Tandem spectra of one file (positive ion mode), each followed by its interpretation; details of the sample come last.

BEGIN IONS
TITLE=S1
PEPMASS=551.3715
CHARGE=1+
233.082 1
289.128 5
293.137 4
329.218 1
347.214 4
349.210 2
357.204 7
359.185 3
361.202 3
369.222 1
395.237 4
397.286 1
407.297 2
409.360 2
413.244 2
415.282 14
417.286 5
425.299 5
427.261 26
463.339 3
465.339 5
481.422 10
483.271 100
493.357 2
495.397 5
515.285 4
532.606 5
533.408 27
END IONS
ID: Tentative composition C35H51O5+. A better scan would help confirm this. Much of the strong signal is not assigned to this ion. Eluted at 597 s.

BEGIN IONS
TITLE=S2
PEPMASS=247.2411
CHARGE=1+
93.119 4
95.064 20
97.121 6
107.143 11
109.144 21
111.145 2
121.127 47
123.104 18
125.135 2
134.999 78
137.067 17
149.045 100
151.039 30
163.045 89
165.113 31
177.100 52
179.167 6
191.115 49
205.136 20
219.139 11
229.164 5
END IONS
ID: Composition C18H31+; not identified further. A better scan would help confirm this. Much of the strong signal is not assigned to this ion. Eluted at 597 s.

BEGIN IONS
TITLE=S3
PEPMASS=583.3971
219.101 2
235.097 2
283.132 2
289.142 2
291.158 4
301.145 2
301.252 100 C21H33O+
301.753 67
302.255 13
319.153 1
343.191 1
355.190 2
357.205 3
361.200 2
373.200 3
375.215 3
379.211 2
391.211 28 C22H31O6+
441.887 3
442.389 3
459.274 2
583.400 1 C36H55O6+ precursor
END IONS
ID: Tentative composition C36H55O6+. A better scan would help confirm this. (p = 0.77). Eluted at 591 s.

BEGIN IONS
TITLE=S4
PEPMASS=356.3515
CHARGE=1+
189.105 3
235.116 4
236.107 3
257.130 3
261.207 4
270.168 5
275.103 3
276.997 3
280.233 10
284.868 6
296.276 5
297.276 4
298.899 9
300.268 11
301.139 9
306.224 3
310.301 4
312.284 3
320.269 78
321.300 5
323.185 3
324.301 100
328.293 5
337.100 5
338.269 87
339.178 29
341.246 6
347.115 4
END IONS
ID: Composition C22H46NO2+; not identified further. Eluted at 590 s.

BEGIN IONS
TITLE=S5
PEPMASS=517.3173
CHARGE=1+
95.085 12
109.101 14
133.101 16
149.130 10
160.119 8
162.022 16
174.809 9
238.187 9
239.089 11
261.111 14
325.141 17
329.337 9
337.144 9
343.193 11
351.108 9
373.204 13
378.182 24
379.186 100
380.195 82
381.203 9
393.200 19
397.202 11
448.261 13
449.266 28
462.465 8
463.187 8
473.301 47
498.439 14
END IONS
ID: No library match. No confident formula. Fragments with one fitting formula: 133.101 C10H13+, 109.101 C8H13+, 95.085 C7H11+. Eluted at 595 s.

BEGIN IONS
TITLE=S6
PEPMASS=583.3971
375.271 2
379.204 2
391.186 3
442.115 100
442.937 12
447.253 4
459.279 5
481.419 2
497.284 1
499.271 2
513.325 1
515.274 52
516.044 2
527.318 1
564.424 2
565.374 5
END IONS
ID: Composition C36H55O6+; not identified further. A better scan would help confirm this. Much of the strong signal is not assigned to this ion. Eluted at 592 s.

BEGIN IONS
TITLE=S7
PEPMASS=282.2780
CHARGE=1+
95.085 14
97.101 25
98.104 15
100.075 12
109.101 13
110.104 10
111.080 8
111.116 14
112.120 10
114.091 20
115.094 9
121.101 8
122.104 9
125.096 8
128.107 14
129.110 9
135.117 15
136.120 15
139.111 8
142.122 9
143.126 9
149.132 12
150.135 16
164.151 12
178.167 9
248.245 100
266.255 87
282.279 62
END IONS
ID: Composition C18H36NO+; not identified further. Much of the strong signal is not assigned to this ion. Eluted at 595 s.

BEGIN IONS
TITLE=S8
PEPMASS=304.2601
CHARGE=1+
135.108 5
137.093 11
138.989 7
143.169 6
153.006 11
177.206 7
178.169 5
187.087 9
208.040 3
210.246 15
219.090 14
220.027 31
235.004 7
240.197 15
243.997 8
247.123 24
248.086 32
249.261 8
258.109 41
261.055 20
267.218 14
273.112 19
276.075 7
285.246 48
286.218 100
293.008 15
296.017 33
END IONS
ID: Tentative composition C18H35NNaO+. This ion alone may not settle the call. Much of the strong signal is not assigned to this ion. Eluted at 590 s.

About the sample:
Source given for the study: soil microbial community
Mass spectrometer: LTQ Orbitrap Velos Pro
Method: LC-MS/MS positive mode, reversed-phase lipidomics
Time: 10 min after wet-up
Treatment: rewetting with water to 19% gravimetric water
Material: arid grassland soil
Dataset: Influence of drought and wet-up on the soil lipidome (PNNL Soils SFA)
